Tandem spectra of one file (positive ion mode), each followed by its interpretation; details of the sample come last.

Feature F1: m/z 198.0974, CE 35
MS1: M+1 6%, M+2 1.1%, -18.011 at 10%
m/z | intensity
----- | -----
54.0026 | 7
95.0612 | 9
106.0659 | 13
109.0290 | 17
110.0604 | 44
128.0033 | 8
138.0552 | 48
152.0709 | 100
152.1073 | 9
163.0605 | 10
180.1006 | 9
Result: Ion formula C6H16NO6+; adduct and structure open. A better scan would help confirm this. Some main peaks are unassigned, so the spectrum may be mixed. Eluted at 555 s.

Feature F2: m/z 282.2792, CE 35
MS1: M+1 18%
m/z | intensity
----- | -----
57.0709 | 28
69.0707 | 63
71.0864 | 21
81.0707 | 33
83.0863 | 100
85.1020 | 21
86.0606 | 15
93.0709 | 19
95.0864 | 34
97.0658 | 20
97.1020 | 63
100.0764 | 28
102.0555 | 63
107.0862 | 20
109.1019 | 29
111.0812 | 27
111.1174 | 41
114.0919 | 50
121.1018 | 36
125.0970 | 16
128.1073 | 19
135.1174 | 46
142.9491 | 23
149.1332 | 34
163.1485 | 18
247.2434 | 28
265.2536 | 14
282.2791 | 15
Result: Likely formula C18H35NO ([M+H]+, ion C18H36NO+). (p = 0.72). Eluted at 558 s.
Annotated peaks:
  282.2791 C18H36NO+ (precursor)
  265.2536 C18H33O+ (loss of NH3)
  247.2434 C18H31+ (loss of H2O + NH3)
  149.1332 C11H17+ (loss of C7H19NO)
  135.1174 C10H15+ (loss of C8H21NO)
  128.1073 C7H14NO+ (loss of C11H22)
  125.0970 C8H13O+ (loss of C10H23N)
  121.1018 C9H13+ (loss of C9H23NO)
  114.0919 C6H12NO+ (loss of C12H24)
  111.1174 C8H15+ (loss of C10H21NO)
  111.0812 C7H11O+ (loss of C11H25N)
  109.1019 C8H13+ (loss of C10H23NO)
  107.0862 C8H11+ (loss of C10H25NO)
  100.0764 C5H10NO+ (loss of C13H26)
  97.1020 C7H13+ (loss of C11H23NO)
  97.0658 C6H9O+ (loss of C12H27N)
  95.0864 C7H11+ (loss of C11H25NO)
  93.0709 C7H9+ (loss of C11H27NO)
  86.0606 C4H8NO+ (loss of C14H28)
  85.1020 C6H13+ (loss of C12H23NO)
  83.0863 C6H11+ (loss of C12H25NO)
  81.0707 C6H9+
  71.0864 C5H11+
  69.0707 C5H9+
  57.0709 C4H9+

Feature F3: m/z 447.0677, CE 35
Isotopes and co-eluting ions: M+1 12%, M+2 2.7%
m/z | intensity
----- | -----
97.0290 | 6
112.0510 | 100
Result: Likely Cdp-ethanolamine, NCCOP(=O)(O)OP(=O)(O)OCC1OC(n2ccc(N)nc2=O)C(O)C1O or a close isomer (C11H20N4O11P2, [M+H]+). Class: Pyrimidine nucleotides. (p = 0.83). Eluted at 559 s.
Annotated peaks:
  112.0510 C4H6N3O+
  97.0290 C5H5O2+
Candidates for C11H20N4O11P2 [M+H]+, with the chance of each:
  50% Cdp-ethanolamine, NCCOP(=O)(O)OP(=O)(O)OCC1OC(n2ccc(N)nc2=O)C(O)C1O
  4% NCCOP(=O)(OCC1OC(n2ccc(N)nc2=O)C(O)C1O)OP(=O)(O)O
  46% something else

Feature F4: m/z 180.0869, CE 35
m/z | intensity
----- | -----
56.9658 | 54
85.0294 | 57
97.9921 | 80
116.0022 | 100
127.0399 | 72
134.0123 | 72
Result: Best ion formula, uncertain: C6H14NO5+. Some main peaks are unassigned, so the spectrum may be mixed. The spectrum may be mixed. Eluted at 565 s.

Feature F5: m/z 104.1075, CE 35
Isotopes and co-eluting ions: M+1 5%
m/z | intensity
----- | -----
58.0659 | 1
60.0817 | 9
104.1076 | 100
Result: Best ion formula, uncertain: C5H14NO+. (p = 0.70). Eluted at 568 s.
Annotated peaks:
  104.1076 C5H14NO+ (precursor)
  60.0817 C3H10N+ (loss of C2H4O)
  58.0659 C3H8N+ (loss of C2H6O)

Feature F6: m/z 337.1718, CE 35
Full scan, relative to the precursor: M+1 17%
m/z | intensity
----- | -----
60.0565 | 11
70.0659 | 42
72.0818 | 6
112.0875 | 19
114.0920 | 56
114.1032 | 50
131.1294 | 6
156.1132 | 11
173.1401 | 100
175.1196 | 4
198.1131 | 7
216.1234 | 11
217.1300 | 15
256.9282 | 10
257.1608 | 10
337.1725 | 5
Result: Best ion formula, uncertain: C12H25N4O7+. (p = 0.64). Eluted at 568 s.
Annotated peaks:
  337.1725 C12H25N4O7+ (precursor)
  257.1608 C11H21N4O3+ (loss of CH4O4)
  217.1300 C8H17N4O3+ (loss of C4H8O4)
  216.1234 C10H18NO4+ (loss of C2H7N3O3)
  198.1131 C10H16NO3+ (loss of C2H9N3O4)
  175.1196 C6H15N4O2+ (loss of C6H10O5)
  173.1401 C7H17N4O+ (loss of C5H8O6)
  156.1132 C7H14N3O+ (loss of C5H11NO6)
  131.1294 C5H15N4+
  114.1032 C5H12N3+
  114.0920 C6H12NO+
  112.0875 C5H10N3+
  72.0818 C4H10N+
  70.0659 C4H8N+

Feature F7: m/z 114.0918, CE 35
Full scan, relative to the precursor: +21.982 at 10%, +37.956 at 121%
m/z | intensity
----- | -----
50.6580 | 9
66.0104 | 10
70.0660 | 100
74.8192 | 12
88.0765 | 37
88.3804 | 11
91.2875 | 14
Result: Likely formula C6H11NO ([M+H]+, ion C6H12NO+). (p = 0.76). Eluted at 571 s.
Annotated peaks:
  88.0765 C4H10NO+ (loss of C2H2)
  70.0660 C4H8N+ (loss of C2H4O)
Candidates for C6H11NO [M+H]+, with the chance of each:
  26% 2,4,5-trimethyl-2,5-dihydro-1,3-oxazole, CC1=NC(C)OC1C
  74% something else

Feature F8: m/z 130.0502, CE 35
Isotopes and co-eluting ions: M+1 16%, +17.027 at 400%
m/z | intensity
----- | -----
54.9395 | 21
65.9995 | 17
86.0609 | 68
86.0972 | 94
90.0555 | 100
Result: Ion formula C5H8NO3+; adduct and structure open. A better scan would help confirm this. (p = 0.90). Eluted at 578 s.
Annotated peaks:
  86.0609 C4H8NO+ (loss of CO2)
Candidates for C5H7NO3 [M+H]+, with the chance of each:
  32% dimethadione, CC1(C)OC(=O)N=C1O
  3% 1-Pyrroline-4-hydroxy-2-carboxylate, O=C(O)C1=NCC(O)C1
  65% something else

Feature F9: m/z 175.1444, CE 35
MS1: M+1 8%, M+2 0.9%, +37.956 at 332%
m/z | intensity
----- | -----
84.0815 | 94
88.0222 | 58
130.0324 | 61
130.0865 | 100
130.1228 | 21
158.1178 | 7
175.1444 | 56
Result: Best ion formula, uncertain: C8H19N2O2+. This ion alone may not settle the call. (p = 0.73). Eluted at 588 s.
Annotated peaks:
  175.1444 C8H19N2O2+ (precursor)
  158.1178 C8H16NO2+ (loss of NH3)
  130.1228 C7H16NO+ (loss of CH3NO)
  130.0865 C6H12NO2+ (loss of C2H7N)
  84.0815 C5H10N+ (loss of C3H9NO2)

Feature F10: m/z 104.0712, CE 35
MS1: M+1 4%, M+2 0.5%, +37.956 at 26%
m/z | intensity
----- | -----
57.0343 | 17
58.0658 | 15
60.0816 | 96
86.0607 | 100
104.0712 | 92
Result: Likely 3-aminoisobutanoic acid, CC(CN)C(=O)O (C4H9NO2, [M+H]+). (p = 0.73). Eluted at 591 s.
Annotated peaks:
  104.0712 C4H10NO2+ (precursor)
  86.0607 C4H8NO+ (loss of H2O)
  60.0816 C3H10N+ (loss of CO2)
  58.0658 C3H8N+ (loss of CH2O2)
  57.0343 C3H5O+ (loss of CH5NO)
Candidates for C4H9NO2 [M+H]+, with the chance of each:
  73% 3-aminoisobutanoic acid, CC(CN)C(=O)O
  27% something else

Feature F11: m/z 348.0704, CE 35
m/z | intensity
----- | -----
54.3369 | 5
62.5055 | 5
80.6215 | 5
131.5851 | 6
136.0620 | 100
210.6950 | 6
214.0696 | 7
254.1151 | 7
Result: Likely formula C10H14N5O7P ([M+H]+, ion C10H15N5O7P+). (p = 0.75). Eluted at 591 s.
Annotated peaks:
  136.0620 C5H6N5+
Candidates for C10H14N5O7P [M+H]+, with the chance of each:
  26% 2'-Adenylic acid, Nc1ncnc2c1ncn2C1OC(CO)C(O)C1OP(=O)(O)O
  4% adenosine 5'-monophosphate, Nc1ncnc2c1ncn2C1OC(COP(=O)(O)O)C(O)C1O
  3% 3'-AMP, Nc1ncnc2c1ncn2C1OC(CO)C(OP(=O)(O)O)C1O
  67% something else

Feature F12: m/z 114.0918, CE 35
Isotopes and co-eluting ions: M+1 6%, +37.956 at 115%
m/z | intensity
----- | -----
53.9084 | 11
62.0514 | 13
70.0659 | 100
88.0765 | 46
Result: Best ion formula, uncertain: C6H12NO+. (p = 0.68). Eluted at 594 s.
Annotated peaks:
  88.0765 C4H10NO+ (loss of C2H2)
  70.0659 C4H8N+ (loss of C2H4O)

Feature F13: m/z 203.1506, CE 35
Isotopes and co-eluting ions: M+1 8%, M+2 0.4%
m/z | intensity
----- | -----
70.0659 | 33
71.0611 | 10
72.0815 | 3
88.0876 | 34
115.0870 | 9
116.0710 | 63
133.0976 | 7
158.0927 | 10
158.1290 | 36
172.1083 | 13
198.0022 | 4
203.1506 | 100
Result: [M+H]+ of C8H18N4O2; best candidate, uncertain: Symmetric dimethylarginine, CN=C(NC)NCCCC(N)C(=O)O. (p = 0.53). Eluted at 595 s.
Annotated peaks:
  203.1506 C8H19N4O2+ (precursor)
  172.1083 C7H14N3O2+ (loss of CH5N)
  158.1290 C7H16N3O+ (loss of CH3NO)
  158.0927 C6H12N3O2+ (loss of C2H7N)
  133.0976 C5H13N2O2+ (loss of C3H6N2)
  116.0710 C5H10NO2+ (loss of C3H9N3)
  115.0870 C5H11N2O+ (loss of C3H8N2O)
  88.0876 C3H10N3+ (loss of C5H9NO2)
  72.0815 C4H10N+ (loss of C4H9N3O2)
  71.0611 C3H7N2+ (loss of C5H12N2O2)
  70.0659 C4H8N+ (loss of C4H11N3O2)
Candidates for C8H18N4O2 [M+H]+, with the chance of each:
  53% Symmetric dimethylarginine, CN=C(NC)NCCCC(N)C(=O)O
  12% N,N-dimethylarginine, [H]N=C(NCCCC(N)C(=O)O)N(C)C
  35% something else

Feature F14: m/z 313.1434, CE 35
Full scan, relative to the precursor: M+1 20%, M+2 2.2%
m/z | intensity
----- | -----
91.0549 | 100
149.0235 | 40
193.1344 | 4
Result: Likely Benzyl butyl phthalate, CCCCOC(=O)c1ccccc1C(=O)OCc1ccccc1 or a close isomer (C19H20O4, [M+H]+). (p = 0.86). Eluted at 602 s.
Annotated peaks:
  149.0235 C8H5O3+ (loss of C11H16O)
  91.0549 C7H7+
Candidates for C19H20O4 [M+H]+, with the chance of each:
  86% Benzyl butyl phthalate, CCCCOC(=O)c1ccccc1C(=O)OCc1ccccc1
  14% something else

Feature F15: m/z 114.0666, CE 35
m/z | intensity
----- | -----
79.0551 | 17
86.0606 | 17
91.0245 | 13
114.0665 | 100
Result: Ion formula C4H8N3O+; adduct and structure open. A better scan would help confirm this. The spectrum may be mixed. Eluted at 605 s.

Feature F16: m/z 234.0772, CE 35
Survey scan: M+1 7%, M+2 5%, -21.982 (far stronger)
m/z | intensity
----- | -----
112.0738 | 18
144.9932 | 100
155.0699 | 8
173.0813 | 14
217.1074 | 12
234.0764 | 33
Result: [M+Na]+ of C7H17NO4S; best candidate, uncertain: C[N+](C)(CCO)CCCS(=O)(=O)[O-]. Class: Organic sulfonic acids and derivatives. (p = 0.59). Eluted at 612 s.
Annotated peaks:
  234.0764 C7H17NNaO4S+ (precursor)
  144.9932 C3H6NaO3S+ (loss of C4H11NO)
  112.0738 C4H11NNaO+ (loss of C3H6O3S)
Candidates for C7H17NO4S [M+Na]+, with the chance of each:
  59% C[N+](C)(CCO)CCCS(=O)(=O)[O-]
  41% something else

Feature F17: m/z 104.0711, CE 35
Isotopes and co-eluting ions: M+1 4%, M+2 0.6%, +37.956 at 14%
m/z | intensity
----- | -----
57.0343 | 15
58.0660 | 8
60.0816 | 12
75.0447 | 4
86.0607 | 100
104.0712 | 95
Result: [M+H]+ of C4H9NO2; best candidate, uncertain: 3-aminoisobutanoic acid, CC(CN)C(=O)O. (p = 0.62). Eluted at 615 s.
Annotated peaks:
  104.0712 C4H10NO2+ (precursor)
  86.0607 C4H8NO+ (loss of H2O)
  75.0447 C3H7O2+ (loss of CH3N)
  60.0816 C3H10N+ (loss of CO2)
  58.0660 C3H8N+ (loss of CH2O2)
  57.0343 C3H5O+ (loss of CH5NO)
Candidates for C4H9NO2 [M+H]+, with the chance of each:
  62% 3-aminoisobutanoic acid, CC(CN)C(=O)O
  38% something else

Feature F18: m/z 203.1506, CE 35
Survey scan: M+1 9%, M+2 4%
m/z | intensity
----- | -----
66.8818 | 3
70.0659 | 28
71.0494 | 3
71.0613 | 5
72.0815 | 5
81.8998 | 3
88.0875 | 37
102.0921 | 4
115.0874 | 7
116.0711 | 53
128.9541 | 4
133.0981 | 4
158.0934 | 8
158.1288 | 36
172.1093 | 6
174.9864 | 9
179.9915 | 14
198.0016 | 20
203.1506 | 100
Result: [M+H]+ of C8H18N4O2; best candidate, uncertain: Symmetric dimethylarginine, CN=C(NC)NCCCC(N)C(=O)O. Class: Carboxylic acids and derivatives. (p = 0.52). Eluted at 619 s.
Annotated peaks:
  203.1506 C8H19N4O2+ (precursor)
  172.1093 C7H14N3O2+ (loss of CH5N)
  158.1288 C7H16N3O+ (loss of CH3NO)
  158.0934 C6H12N3O2+ (loss of C2H7N)
  133.0981 C5H13N2O2+ (loss of C3H6N2)
  116.0711 C5H10NO2+ (loss of C3H9N3)
  115.0874 C5H11N2O+ (loss of C3H8N2O)
  102.0921 C5H12NO+ (loss of C3H7N3O)
  88.0875 C3H10N3+ (loss of C5H9NO2)
  72.0815 C4H10N+ (loss of C4H9N3O2)
  71.0613 C3H7N2+ (loss of C5H12N2O2)
  71.0494 C4H7O+ (loss of C4H12N4O)
  70.0659 C4H8N+ (loss of C4H11N3O2)
Candidates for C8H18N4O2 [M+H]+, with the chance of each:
  52% Symmetric dimethylarginine, CN=C(NC)NCCCC(N)C(=O)O
  12% N,N-dimethylarginine, [H]N=C(NCCCC(N)C(=O)O)N(C)C
  36% something else

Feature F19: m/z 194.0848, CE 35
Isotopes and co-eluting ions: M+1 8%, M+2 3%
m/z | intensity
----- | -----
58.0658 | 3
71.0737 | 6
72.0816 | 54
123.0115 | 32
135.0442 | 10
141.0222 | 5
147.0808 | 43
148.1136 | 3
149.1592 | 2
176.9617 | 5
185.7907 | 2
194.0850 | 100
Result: Best ion formula, uncertain: C7H16NO3S+. (p = 0.77). Eluted at 622 s.
Annotated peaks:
  194.0850 C7H16NO3S+ (precursor)
  123.0115 C3H7O3S+ (loss of C4H9N)
  72.0816 C4H10N+ (loss of C3H6O3S)
  58.0658 C3H8N+ (loss of C4H8O3S)

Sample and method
Sample origin: Mus musculus
Acquired on: Thermo Q Exactive Orbitrap
Preparation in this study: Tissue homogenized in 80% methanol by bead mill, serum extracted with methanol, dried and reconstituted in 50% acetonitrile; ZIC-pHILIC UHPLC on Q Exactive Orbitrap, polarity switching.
This injection: material: fetal heart; genotype: Akita diabetic dam; time: embryonic day 15; treatment: 13C-glucose infusion of dam for 3 hours; health: diabetic pregnancy (hyperglycemic)
Data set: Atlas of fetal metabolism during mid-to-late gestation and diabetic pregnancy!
